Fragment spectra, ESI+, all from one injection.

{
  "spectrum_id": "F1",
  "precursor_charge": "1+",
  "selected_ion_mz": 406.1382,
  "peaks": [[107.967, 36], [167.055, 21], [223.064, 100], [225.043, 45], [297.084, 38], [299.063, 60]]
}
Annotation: Reads as siloxane background ion. Retention 1102 s. CE 30.

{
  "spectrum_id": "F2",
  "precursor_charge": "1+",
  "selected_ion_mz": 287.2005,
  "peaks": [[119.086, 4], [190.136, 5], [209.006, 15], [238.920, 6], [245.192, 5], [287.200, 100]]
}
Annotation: Best ion formula, uncertain: C19H27O2+. Retention 1106 s. CE 30.

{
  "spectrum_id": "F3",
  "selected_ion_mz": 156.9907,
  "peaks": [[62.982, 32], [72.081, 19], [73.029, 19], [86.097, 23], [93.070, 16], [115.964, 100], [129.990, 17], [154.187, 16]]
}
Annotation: Reads as inorganic or metal-containing ion. Retention 1107 s. CE 30.

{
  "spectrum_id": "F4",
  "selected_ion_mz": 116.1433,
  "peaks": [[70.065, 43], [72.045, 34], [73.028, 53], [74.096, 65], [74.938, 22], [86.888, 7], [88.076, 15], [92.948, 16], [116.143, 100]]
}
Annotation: Best ion formula, uncertain: C7H18N+. The spectrum may be mixed. Retention 1109 s. CE 30.

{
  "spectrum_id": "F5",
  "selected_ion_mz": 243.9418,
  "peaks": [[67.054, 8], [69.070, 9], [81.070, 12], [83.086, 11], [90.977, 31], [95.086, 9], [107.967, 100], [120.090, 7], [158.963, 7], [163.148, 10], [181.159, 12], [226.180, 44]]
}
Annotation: Likely salt cluster ion: C2H2NO7Na4+. Retention 1110 s. CE 30.

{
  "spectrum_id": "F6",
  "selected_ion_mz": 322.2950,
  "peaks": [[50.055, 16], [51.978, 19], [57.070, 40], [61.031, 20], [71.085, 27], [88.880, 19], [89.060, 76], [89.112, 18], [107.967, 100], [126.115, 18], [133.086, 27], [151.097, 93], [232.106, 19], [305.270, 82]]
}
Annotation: The ion is C17H40NO4+. A better scan would help confirm this. Retention 1115 s. CE 30.

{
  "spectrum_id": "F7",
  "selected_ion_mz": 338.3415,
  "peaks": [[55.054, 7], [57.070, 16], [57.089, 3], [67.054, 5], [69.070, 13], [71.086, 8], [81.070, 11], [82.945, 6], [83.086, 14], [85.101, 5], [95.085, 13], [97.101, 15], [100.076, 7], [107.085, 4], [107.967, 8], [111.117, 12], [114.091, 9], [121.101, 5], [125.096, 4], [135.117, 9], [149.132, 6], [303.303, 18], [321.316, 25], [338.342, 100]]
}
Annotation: Tentatively the lipid FA 22:1 amide (C22H43NO, [M+H]+). Retention 1118 s. CE 30.
Fragment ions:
338.342 C22H44NO+ precursor
321.316 C22H41O+ (loss of NH3)
149.132 C11H17+
135.117 C10H15+
125.096 C8H13O+
121.101 C9H13+
114.091 C6H12NO+
111.117 C8H15+
107.085 C8H11+
100.076 C5H10NO+
97.101 C7H13+
95.085 C7H11+
85.101 C6H13+
83.086 C6H11+
81.070 C6H9+
71.086 C5H11+
69.070 C5H9+
67.054 C5H7+
57.070 C4H9+
55.054 C4H7+

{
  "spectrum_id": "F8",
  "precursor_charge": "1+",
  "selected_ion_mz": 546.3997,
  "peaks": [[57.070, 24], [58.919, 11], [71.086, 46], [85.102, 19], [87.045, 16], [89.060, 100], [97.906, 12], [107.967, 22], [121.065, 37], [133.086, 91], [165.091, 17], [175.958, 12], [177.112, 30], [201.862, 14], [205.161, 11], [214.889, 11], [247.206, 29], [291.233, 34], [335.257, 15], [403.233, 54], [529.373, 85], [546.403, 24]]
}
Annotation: [M+NH4]+ of C29H52O8; best candidate, uncertain: CCCCCCCCCc1ccc(OCCOCCOCCOCCOCCOCCOCCO)cc1. Class: Phenol ethers. Retention 1124 s. CE 30.
Chance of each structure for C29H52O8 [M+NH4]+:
CCCCCCCCCc1ccc(OCCOCCOCCOCCOCCOCCOCCO)cc1 (0.54)
CCCCCCC(C)(C)c1ccc(OCCOCCOCCOCCOCCOCCOCCO)cc1 (0.09)
CCC(C)CCC(CC)c1ccc(OCCOCCOCCOCCOCCOCCOCCO)cc1 (0.04)
none of these (0.33)
Fragment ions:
546.403 C29H56NO8+ precursor
529.373 C29H53O8+ (loss of NH3)
403.233 C20H35O8+
291.233 C19H31O2+
247.206 C17H27O+
165.091 C10H13O2+
121.065 C8H9O+
87.045 C4H7O2+
85.102 C6H13+
71.086 C5H11+
57.070 C4H9+

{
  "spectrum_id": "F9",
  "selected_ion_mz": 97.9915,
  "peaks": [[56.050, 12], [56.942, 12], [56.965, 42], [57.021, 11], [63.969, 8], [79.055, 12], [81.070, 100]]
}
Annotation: Formula: undetermined. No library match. The spectrum may be mixed. Retention 1126 s. CE 30.

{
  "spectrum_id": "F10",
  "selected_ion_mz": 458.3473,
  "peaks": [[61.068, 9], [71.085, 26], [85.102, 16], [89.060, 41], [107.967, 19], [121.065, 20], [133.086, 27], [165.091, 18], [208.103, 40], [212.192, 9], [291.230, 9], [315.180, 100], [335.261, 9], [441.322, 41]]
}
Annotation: [M+NH4]+ of C25H44O6; a weak lead is CCCCCCC(C)(C)c1ccc(OCCOCCOCCOCCOCCO)cc1 or something close to it. Class: Benzene and substituted derivatives. Retention 1129 s. CE 30.
Chance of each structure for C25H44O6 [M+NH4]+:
CCCCCCC(C)(C)c1ccc(OCCOCCOCCOCCOCCO)cc1 (0.40)
CCCCCCCCCc1ccc(OCCOCCOCCOCCOCCO)cc1 (0.12)
CCC(C)CCC(CC)c1ccc(OCCOCCOCCOCCOCCO)cc1 (0.03)
none of these (0.45)
Fragment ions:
441.322 C25H45O6+ (loss of NH3)
315.180 C16H27O6+
165.091 C10H13O2+
121.065 C8H9O+
85.102 C6H13+
71.085 C5H11+

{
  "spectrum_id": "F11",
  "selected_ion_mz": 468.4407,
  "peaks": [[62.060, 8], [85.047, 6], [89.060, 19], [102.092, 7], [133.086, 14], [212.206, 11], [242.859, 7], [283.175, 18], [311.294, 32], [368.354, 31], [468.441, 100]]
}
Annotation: [M+H]+ of C29H57NO3; a weak lead is CCCCCCCCCCCCCCCCCC(=O)OCCN1C(C)(C)CC(O)CC1(C)C or something close to it. Retention 1132 s. CE 30.
Chance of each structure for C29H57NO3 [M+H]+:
CCCCCCCCCCCCCCCCCC(=O)OCCN1C(C)(C)CC(O)CC1(C)C (0.39)
none of these (0.61)
Fragment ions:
468.441 C29H58NO3+ precursor
311.294 C20H39O2+
102.092 C5H12NO+
62.060 C2H8NO+

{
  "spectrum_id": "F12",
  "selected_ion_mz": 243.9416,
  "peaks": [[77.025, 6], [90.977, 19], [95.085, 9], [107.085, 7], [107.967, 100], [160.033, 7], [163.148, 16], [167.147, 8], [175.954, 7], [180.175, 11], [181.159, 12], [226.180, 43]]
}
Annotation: Likely salt cluster ion: C2H2NO7Na4+. The spectrum may be mixed. Retention 1132 s. CE 30.

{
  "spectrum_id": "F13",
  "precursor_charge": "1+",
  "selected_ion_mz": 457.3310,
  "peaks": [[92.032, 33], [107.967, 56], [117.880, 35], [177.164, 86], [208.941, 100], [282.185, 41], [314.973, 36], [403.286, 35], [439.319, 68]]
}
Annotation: Best ion formula, uncertain: C29H45O4+. Much of the strong signal is not assigned to this ion. Retention 1133 s. CE 30.

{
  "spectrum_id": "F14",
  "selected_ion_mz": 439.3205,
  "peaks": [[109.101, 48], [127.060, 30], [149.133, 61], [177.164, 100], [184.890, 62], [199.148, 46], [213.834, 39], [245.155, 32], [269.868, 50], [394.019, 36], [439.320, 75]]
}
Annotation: Best ion formula, uncertain: C29H43O3+. Retention 1133 s. CE 30.
Chance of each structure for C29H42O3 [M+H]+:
Cc1c(O)c(O)cc2c1CC=C1C2(C)CCC2(C)C3CC(C)(CO)CCC3(C)CCC12C (0.12)
none of these (0.88)
Fragment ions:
439.320 C29H43O3+ precursor
245.155 C16H21O2+
199.148 C15H19+
177.164 C13H21+
149.133 C11H17+
109.101 C8H13+

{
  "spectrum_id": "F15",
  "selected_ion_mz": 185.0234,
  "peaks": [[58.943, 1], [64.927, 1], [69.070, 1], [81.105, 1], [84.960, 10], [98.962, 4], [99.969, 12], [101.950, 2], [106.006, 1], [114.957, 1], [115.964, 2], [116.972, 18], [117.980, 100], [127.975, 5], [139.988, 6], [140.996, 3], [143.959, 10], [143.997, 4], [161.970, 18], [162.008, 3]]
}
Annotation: Reads as inorganic or metal-containing ion. A better scan would help confirm this. The spectrum may be mixed. Retention 1134 s. CE 30.

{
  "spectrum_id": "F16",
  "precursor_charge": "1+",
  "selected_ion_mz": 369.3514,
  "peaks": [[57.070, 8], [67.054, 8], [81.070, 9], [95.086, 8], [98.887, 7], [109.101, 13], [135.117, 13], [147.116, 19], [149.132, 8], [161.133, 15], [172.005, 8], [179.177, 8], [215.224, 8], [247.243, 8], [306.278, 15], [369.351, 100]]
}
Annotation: [M+H-H2O]+ of C27H46O; a weak lead is Cholesterol, CC(C)CCCC(C)C1CCC2C3CC=C4CC(O)CCC4(C)C3CCC12C or something close to it. Class: Steroids and steroid derivatives. Retention 1134 s. CE 30.
Chance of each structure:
Cholesterol, CC(C)CCCC(C)C1CCC2C3CC=C4CC(O)CCC4(C)C3CCC12C as [M+H-H2O]+ (0.13)
C=CC(C(C)C)C(C)C1CCC2C3CC=C4CCCCC4(C)C3CCC12C as [M+H]+ (0.07)
C=C(CCCC(C)C)C1CCC2C3CC=C4CCCCC4(C)C3CCC12C as [M+H]+ (0.07)
CC(CCCC1CC1)C1CCC2C3CC=C4CCCCC4(C)C3CCC12C as [M+H]+ (0.03)
none of these (0.70)
Fragment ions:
369.351 C27H45+ precursor
247.243 C18H31+
161.133 C12H17+
149.132 C11H17+
147.116 C11H15+
135.117 C10H15+
109.101 C8H13+
95.086 C7H11+
81.070 C6H9+
67.054 C5H7+
57.070 C4H9+

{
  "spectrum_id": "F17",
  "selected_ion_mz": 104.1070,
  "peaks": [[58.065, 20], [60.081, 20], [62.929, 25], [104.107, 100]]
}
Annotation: The ion is C5H14NO+. Class: Organonitrogen compounds. May be an in-source fragment. Retention 1139 s. CE 30.
Fragment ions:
104.107 C5H14NO+ precursor
60.081 C3H10N+ (loss of C2H4O)
58.065 C3H8N+ (loss of C2H6O)

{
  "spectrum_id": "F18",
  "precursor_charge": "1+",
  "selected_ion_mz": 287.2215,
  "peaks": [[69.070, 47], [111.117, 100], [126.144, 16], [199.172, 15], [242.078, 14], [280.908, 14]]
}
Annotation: [M+H]+ of C16H30O4, probably 2,2,4-Trimethyl-1,3-pentadienol diisobutyrate, CC(C)C(=O)OCC(C)(C)C(OC(=O)C(C)C)C(C)C. Class: Carboxylic acids and derivatives. Retention 1142 s. CE 30.
Chance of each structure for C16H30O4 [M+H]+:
2,2,4-Trimethyl-1,3-pentadienol diisobutyrate, CC(C)C(=O)OCC(C)(C)C(OC(=O)C(C)C)C(C)C (0.90)
none of these (0.10)
Fragment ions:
111.117 C8H15+
69.070 C5H9+

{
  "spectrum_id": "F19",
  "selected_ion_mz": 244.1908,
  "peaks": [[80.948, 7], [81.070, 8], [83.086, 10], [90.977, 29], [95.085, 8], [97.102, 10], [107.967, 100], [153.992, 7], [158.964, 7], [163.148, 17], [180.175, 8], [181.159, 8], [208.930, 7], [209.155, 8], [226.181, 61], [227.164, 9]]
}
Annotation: C13H26NO3+; most likely C13H25NO3 as [M+H]+. No structure assigned. Much of the strong signal is not assigned to this ion. Retention 1145 s. CE 30.

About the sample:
Acquired on: Thermo Q Exactive Orbitrap
Run type: pooled QC
This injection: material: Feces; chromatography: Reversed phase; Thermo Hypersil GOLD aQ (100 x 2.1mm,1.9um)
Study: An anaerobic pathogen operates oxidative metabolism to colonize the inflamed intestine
